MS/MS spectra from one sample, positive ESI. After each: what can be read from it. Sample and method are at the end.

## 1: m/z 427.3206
S (above 20% of base peak):
69.0696 [C5H9+] 267.1735 [C19H23O+] 251.1415 57.0695 [C4H9+] 133.1010 [C10H13+]
M (5-20%):
285.1844 [C19H25O2+] 107.0473 83.0862 [C6H11+] 251.1762 43.0528 195.1186 109.1008 [C8H13+] 271.1501 307.1870 95.0842 247.1528 213.1246 225.1243 311.2009 [C21H27O2+] 201.1243 241.1559 265.1574 211.1112 [C15H15O+] 283.1685 [C19H23O2+] 266.2070 236.1476 81.0686 252.1468
Call: Tentative composition C28H43O3+. Confidence 0.81. Observed at 12.8 min.

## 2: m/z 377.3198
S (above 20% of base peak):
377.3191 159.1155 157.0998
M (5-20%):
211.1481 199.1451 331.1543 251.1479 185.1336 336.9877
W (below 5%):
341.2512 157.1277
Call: The ion is C28H41+. This scan alone may not settle the call. Observed at 12.8 min.

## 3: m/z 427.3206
S (above 20% of base peak):
285.1849 [C19H25O2+] 409.3109 [C28H41O2+ (H2O lost)] 69.0699 [C5H9+] 163.1483 [C12H19+]
M (5-20%):
81.0705 [C6H9+] 284.1760 [C19H24O2+•] 321.2219 164.1496 114.1278 211.1463 369.1858 267.1769 187.1089 203.1433 [C14H19O+] 71.0861 [C5H11+] 339.2308 [C23H31O2+ (C5H12O lost)] 327.2271 229.1039 227.1397 206.1065 125.1317 [C9H17+] 307.2047 123.1141
W (below 5%):
177.1641 [C13H21+] 257.1906 108.0860 57.0692 [C4H9+] 281.1540
Call: C28H43O3+; most likely C28H42O3 as [M+H]+. No structure assigned. This scan alone may not settle the call. Confidence 0.84. Observed at 12.8 min.

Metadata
Source: Aspergillus section Flavi
Acquired on: Agilent Quadrupole Time-of-Flight LC/MS
Study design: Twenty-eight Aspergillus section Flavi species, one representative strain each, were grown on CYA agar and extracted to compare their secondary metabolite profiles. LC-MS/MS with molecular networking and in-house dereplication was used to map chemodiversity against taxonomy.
Time: 7 days
Medium: Czapek yeast agar (CYA)
Material: agar culture plugs
Extract: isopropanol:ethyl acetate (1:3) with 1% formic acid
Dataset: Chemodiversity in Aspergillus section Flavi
